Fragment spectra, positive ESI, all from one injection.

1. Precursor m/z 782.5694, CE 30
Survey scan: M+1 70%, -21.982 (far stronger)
- medium, 10-50%: 184.0742, 86.0972 [C5H12N+], 81.0707 [C6H9+], 599.4976, 329.0973, 84.9898 [CH2NaO3+]
- large, 50-100%: 146.9819 [C2H5NaO4P+]
Annotation: C42H82NNaO8P+; most likely C42H82NO8P as [M+Na]+. No structure assigned. Confidence 0.71. Elutes at 35.2 min.

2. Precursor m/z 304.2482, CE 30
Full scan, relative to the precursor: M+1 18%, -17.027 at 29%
- small, 0-10%: 112.1209, 199.1699 [C12H23O2+], 71.0500
- medium, 10-50%: 69.0708 [C5H9+]
- large, 50-100%: 111.1176 [C8H15+]
Annotation: Likely 2,2,4-Trimethyl-1,3-pentadienol diisobutyrate, CC(C)C(=O)OCC(C)(C)C(OC(=O)C(C)C)C(C)C (C16H30O4, [M+NH4]+). Confidence 0.87. Elutes at 35.5 min.
Ranked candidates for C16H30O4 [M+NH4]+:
  0.87 2,2,4-Trimethyl-1,3-pentadienol diisobutyrate, CC(C)C(=O)OCC(C)(C)C(OC(=O)C(C)C)C(C)C
  0.04 (3-butanoyloxy-2,2,4-trimethylpentyl) butanoate, CCCC(=O)OCC(C)(C)C(OC(=O)CCC)C(C)C
  0.09 other

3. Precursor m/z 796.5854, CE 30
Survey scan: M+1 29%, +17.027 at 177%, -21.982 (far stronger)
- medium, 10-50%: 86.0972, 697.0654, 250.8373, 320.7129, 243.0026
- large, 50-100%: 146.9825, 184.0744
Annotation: Best ion formula, uncertain: C45H83NO8P+. Some main peaks are unassigned, so the spectrum may be mixed. Elutes at 35.6 min.

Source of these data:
Study organism: Reticulitermes speratus
Mass spectrometer: Q Exactive
Sample metadata: tissue: Worker midgut content; organism: Reticulitermes speratus; isolate: WMC_MT548
